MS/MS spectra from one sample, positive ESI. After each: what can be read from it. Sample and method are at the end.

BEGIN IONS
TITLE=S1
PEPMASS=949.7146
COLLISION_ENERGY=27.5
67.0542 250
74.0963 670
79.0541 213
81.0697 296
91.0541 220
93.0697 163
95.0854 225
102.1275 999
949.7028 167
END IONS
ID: Best ion formula, uncertain: C61H96NaO6+. What was isolated is the M+2 isotope of that ion.

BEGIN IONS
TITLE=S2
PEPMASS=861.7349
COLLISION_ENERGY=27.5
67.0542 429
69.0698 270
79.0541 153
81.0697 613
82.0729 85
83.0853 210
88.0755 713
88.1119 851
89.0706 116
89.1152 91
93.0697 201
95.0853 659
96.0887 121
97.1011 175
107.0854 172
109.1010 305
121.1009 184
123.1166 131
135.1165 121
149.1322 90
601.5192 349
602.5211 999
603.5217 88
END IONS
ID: Small ions: 149.1322 C11H17+, 135.1165 C10H15+, 123.1166 C9H15+, 121.1009 C9H13+, 109.1010 C8H13+, 107.0854 C8H11+, 97.1011 C7H13+, 95.0853 C7H11+, 93.0697 C7H9+, 89.0706 C3H9N2O+, 88.1119 C5H14N+, 88.0755 C4H10NO+, 83.0853 C6H11+, 81.0697 C6H9+, 79.0541 C6H7+, 69.0698 C5H9+, 67.0542 C5H7+.

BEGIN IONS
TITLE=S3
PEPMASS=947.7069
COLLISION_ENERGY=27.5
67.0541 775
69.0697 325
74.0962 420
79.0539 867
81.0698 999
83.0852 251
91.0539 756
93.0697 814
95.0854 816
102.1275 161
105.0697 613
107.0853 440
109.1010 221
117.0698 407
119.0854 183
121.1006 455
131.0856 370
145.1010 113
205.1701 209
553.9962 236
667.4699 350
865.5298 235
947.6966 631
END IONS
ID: Likely formula C61H96O6 ([M+Na]+, ion C61H96NaO6+).
Fragment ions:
  145.1010 = C11H13+
  131.0856 = C10H11+
  121.1006 = C9H13+
  119.0854 = C9H11+
  117.0698 = C9H9+
  109.1010 = C8H13+
  107.0853 = C8H11+
  105.0697 = C8H9+
  95.0854 = C7H11+
  93.0697 = C7H9+
  91.0539 = C7H7+
  83.0852 = C6H11+
  81.0698 = C6H9+
  79.0539 = C6H7+
  69.0697 = C5H9+
  67.0541 = C5H7+

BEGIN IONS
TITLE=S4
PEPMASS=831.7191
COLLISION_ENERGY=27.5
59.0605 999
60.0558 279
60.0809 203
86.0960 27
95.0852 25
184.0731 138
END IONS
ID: Small ions: 60.0809 C3H10N+, 59.0605 C2H7N2+.

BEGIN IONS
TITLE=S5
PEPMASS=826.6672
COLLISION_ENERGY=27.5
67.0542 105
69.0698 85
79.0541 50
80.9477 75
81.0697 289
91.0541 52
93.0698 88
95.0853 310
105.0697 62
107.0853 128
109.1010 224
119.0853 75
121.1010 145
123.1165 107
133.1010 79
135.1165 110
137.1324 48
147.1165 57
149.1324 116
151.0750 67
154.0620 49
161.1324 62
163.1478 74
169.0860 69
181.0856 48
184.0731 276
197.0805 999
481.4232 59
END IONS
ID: Small ions: 169.0860 C9H13O3+, 163.1478 C12H19+, 161.1324 C12H17+, 151.0750 C9H11O2+, 149.1324 C11H17+, 147.1165 C11H15+, 135.1165 C10H15+, 133.1010 C10H13+, 123.1165 C9H15+, 121.1010 C9H13+, 119.0853 C9H11+, 109.1010 C8H13+, 107.0853 C8H11+, 105.0697 C8H9+, 95.0853 C7H11+, 93.0698 C7H9+, 91.0541 C7H7+, 81.0697 C6H9+, 79.0541 C6H7+, 69.0698 C5H9+, 67.0542 C5H7+.

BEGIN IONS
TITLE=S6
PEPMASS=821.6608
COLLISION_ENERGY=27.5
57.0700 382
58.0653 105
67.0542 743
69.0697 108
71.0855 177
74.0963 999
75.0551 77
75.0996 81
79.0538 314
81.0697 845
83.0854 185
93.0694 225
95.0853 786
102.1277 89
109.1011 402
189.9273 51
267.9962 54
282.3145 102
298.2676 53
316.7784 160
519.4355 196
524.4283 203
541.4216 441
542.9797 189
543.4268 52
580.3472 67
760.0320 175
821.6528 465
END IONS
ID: Best ion formula, uncertain: C51H90NaO6+. Class: Glycerolipids. This scan alone may not settle the call.
Fragment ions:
  821.6528 = C51H90NaO6+ precursor
  541.4216 = C33H58NaO4+
  109.1011 = C8H13+
  95.0853 = C7H11+
  93.0694 = C7H9+
  83.0854 = C6H11+
  81.0697 = C6H9+
  79.0538 = C6H7+
  71.0855 = C5H11+
  69.0697 = C5H9+
  67.0542 = C5H7+
  57.0700 = C4H9+

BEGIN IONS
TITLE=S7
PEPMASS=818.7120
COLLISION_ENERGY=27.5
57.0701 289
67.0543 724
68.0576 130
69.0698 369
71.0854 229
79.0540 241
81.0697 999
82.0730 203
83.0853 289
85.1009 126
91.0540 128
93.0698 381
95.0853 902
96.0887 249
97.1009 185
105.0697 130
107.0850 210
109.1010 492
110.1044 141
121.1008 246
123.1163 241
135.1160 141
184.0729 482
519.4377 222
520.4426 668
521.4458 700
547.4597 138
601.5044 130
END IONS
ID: Small ions: 123.1163 C9H15+, 121.1008 C9H13+, 109.1010 C8H13+, 107.0850 C8H11+, 105.0697 C8H9+, 97.1009 C7H13+, 95.0853 C7H11+, 93.0698 C7H9+, 91.0540 C7H7+, 85.1009 C6H13+, 83.0853 C6H11+, 81.0697 C6H9+, 79.0540 C6H7+, 71.0854 C5H11+, 69.0698 C5H9+, 67.0543 C5H7+, 57.0701 C4H9+.

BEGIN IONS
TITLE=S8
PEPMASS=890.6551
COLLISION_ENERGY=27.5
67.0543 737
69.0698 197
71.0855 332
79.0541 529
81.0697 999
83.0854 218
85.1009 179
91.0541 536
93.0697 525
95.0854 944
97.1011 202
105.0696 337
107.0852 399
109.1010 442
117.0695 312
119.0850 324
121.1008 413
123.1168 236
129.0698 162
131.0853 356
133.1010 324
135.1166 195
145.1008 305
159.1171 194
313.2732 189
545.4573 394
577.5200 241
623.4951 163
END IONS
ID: Small ions: 145.1008 C11H13+, 135.1166 C10H15+, 133.1010 C10H13+, 131.0853 C10H11+, 129.0698 C10H9+, 123.1168 C9H15+, 121.1008 C9H13+, 119.0850 C9H11+, 117.0695 C9H9+, 109.1010 C8H13+, 107.0852 C8H11+, 105.0696 C8H9+, 97.1011 C7H13+, 95.0854 C7H11+, 93.0697 C7H9+, 91.0541 C7H7+, 85.1009 C6H13+, 83.0854 C6H11+, 81.0697 C6H9+, 79.0541 C6H7+, 71.0855 C5H11+, 69.0698 C5H9+, 67.0543 C5H7+. Often a marker: 91.0541 (benzyl or tropylium); isomers are possible.

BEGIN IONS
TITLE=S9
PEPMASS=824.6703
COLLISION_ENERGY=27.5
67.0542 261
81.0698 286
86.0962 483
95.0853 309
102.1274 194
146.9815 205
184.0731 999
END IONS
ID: Small ions: 102.1274 C6H16N+, 95.0853 C7H11+, 86.0962 C5H12N+, 81.0698 C6H9+, 67.0542 C5H7+.

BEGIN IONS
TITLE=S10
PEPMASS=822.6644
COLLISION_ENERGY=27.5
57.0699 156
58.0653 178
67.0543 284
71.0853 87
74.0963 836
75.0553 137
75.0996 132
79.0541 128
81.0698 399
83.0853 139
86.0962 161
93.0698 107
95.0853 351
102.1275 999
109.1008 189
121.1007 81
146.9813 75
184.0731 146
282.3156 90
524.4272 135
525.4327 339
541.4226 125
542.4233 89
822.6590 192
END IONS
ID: Small ions: 121.1007 C9H13+, 109.1008 C8H13+, 102.1275 C6H16N+, 95.0853 C7H11+, 93.0698 C7H9+, 86.0962 C5H12N+, 83.0853 C6H11+, 81.0698 C6H9+, 79.0541 C6H7+, 75.0553 C2H7N2O+, 74.0963 C4H12N+, 71.0853 C5H11+, 67.0543 C5H7+, 58.0653 C3H8N+, 57.0699 C4H9+.

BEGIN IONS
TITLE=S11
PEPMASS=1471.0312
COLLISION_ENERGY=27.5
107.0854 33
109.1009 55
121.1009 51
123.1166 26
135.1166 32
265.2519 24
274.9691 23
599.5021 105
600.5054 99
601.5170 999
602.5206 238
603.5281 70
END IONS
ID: The ion is C81H150NO17P2+. Much of the strong signal is not assigned to this ion.

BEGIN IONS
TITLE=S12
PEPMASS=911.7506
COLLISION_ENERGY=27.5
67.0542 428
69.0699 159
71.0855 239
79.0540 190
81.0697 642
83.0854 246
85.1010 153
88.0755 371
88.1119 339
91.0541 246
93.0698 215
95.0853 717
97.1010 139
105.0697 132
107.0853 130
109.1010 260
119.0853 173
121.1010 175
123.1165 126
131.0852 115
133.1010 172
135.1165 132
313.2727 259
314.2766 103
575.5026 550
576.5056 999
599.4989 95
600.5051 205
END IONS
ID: Small ions: 135.1165 C10H15+, 133.1010 C10H13+, 131.0852 C10H11+, 123.1165 C9H15+, 121.1010 C9H13+, 119.0853 C9H11+, 109.1010 C8H13+, 107.0853 C8H11+, 105.0697 C8H9+, 97.1010 C7H13+, 95.0853 C7H11+, 93.0698 C7H9+, 91.0541 C7H7+, 88.1119 C5H14N+, 88.0755 C4H10NO+, 85.1010 C6H13+, 83.0854 C6H11+, 81.0697 C6H9+, 79.0540 C6H7+, 71.0855 C5H11+, 69.0699 C5H9+, 67.0542 C5H7+. Often a marker: 91.0541 (benzyl or tropylium); isomers are possible.

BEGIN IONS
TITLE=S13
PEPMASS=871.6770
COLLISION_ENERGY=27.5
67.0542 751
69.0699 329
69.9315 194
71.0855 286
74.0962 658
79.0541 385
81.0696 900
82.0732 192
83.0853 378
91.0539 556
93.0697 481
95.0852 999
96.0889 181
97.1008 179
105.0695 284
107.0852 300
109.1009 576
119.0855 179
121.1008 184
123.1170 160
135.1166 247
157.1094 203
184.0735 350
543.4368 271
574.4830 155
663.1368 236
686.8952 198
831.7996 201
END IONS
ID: Small ions: 135.1166 C10H15+, 123.1170 C9H15+, 121.1008 C9H13+, 119.0855 C9H11+, 109.1009 C8H13+, 107.0852 C8H11+, 105.0695 C8H9+, 97.1008 C7H13+, 95.0852 C7H11+, 93.0697 C7H9+, 91.0539 C7H7+, 83.0853 C6H11+, 81.0696 C6H9+, 79.0541 C6H7+, 74.0962 C4H12N+, 71.0855 C5H11+, 69.0699 C5H9+, 67.0542 C5H7+. Often a marker: 91.0539 (benzyl or tropylium); isomers are possible.

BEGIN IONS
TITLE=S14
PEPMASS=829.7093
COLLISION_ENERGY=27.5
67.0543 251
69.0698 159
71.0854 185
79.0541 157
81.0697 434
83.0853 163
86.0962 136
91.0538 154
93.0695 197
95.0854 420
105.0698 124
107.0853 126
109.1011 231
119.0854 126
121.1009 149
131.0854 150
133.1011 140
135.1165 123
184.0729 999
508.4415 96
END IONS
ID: Small ions: 135.1165 C10H15+, 133.1011 C10H13+, 131.0854 C10H11+, 121.1009 C9H13+, 119.0854 C9H11+, 109.1011 C8H13+, 107.0853 C8H11+, 105.0698 C8H9+, 95.0854 C7H11+, 93.0695 C7H9+, 91.0538 C7H7+, 86.0962 C5H12N+, 83.0853 C6H11+, 81.0697 C6H9+, 79.0541 C6H7+, 71.0854 C5H11+, 69.0698 C5H9+, 67.0543 C5H7+. Often a marker: 91.0538 (benzyl or tropylium); isomers are possible.

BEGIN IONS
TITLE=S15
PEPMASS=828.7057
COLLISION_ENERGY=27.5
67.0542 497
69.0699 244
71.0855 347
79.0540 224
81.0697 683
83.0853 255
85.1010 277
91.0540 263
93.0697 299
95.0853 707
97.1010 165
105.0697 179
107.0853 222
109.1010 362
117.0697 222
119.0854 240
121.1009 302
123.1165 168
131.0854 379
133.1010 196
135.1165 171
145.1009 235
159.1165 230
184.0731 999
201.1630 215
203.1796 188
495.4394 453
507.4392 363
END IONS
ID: Small ions: 159.1165 C12H15+, 145.1009 C11H13+, 135.1165 C10H15+, 133.1010 C10H13+, 131.0854 C10H11+, 123.1165 C9H15+, 121.1009 C9H13+, 119.0854 C9H11+, 117.0697 C9H9+, 109.1010 C8H13+, 107.0853 C8H11+, 105.0697 C8H9+, 97.1010 C7H13+, 95.0853 C7H11+, 93.0697 C7H9+, 91.0540 C7H7+, 85.1010 C6H13+, 83.0853 C6H11+, 81.0697 C6H9+, 79.0540 C6H7+, 71.0855 C5H11+, 69.0699 C5H9+, 67.0542 C5H7+. Often a marker: 91.0540 (benzyl or tropylium); isomers are possible.

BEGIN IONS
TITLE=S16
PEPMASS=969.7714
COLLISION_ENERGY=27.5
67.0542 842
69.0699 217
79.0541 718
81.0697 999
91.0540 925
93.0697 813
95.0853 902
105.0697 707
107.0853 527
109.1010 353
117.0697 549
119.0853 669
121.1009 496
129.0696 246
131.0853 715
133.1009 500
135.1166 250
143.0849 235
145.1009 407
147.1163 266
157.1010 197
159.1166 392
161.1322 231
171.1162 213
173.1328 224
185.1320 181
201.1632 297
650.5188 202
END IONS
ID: Best ion formula, uncertain: C63H102NO6+.

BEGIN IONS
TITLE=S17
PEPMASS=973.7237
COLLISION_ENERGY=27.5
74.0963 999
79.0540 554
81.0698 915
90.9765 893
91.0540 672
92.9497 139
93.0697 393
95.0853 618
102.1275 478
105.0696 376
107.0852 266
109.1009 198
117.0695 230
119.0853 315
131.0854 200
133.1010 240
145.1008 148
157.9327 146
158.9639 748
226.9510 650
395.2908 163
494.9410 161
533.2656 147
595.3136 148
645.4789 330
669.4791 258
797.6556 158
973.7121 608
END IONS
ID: The ion is C63H98NaO6+. This ion alone may not settle the call.
Fragment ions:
  973.7121 = C63H98NaO6+ precursor
  395.2908 = C25H40NaO2+
  145.1008 = C11H13+
  133.1010 = C10H13+
  131.0854 = C10H11+
  119.0853 = C9H11+
  117.0695 = C9H9+
  109.1009 = C8H13+
  107.0852 = C8H11+
  105.0696 = C8H9+
  95.0853 = C7H11+
  93.0697 = C7H9+
  91.0540 = C7H7+
  81.0698 = C6H9+
  79.0540 = C6H7+

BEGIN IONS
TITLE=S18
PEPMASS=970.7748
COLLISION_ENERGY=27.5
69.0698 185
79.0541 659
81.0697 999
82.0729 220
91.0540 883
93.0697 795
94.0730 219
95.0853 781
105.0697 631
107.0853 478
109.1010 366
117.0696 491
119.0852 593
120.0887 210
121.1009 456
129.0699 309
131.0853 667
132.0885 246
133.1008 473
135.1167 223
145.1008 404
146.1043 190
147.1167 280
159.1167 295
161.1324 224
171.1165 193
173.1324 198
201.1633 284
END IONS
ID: Best ion formula, uncertain: C63H102NO6+.

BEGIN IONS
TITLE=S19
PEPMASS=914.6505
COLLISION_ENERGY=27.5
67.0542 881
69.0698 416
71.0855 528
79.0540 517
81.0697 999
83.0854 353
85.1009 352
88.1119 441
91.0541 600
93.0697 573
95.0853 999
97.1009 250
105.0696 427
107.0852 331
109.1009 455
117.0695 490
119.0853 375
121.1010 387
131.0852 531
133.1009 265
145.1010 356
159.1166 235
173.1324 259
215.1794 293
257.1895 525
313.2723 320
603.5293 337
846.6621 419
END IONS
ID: Small ions: 173.1324 C13H17+, 159.1166 C12H15+, 145.1010 C11H13+, 133.1009 C10H13+, 131.0852 C10H11+, 121.1010 C9H13+, 119.0853 C9H11+, 117.0695 C9H9+, 109.1009 C8H13+, 107.0852 C8H11+, 105.0696 C8H9+, 97.1009 C7H13+, 95.0853 C7H11+, 93.0697 C7H9+, 91.0541 C7H7+, 88.1119 C5H14N+, 85.1009 C6H13+, 83.0854 C6H11+, 81.0697 C6H9+, 79.0540 C6H7+, 71.0855 C5H11+, 69.0698 C5H9+, 67.0542 C5H7+. Often a marker: 91.0541 (benzyl or tropylium); isomers are possible.
